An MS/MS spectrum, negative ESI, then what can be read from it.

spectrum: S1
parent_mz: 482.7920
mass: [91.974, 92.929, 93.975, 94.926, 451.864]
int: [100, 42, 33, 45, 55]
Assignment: Likely inorganic or metal-containing ion. Confidence 0.65. It comes off at 1.3 min. Collision energy 27.5.

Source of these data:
Mass spectrometer: Thermo Q Exactive Orbitrap
Sample: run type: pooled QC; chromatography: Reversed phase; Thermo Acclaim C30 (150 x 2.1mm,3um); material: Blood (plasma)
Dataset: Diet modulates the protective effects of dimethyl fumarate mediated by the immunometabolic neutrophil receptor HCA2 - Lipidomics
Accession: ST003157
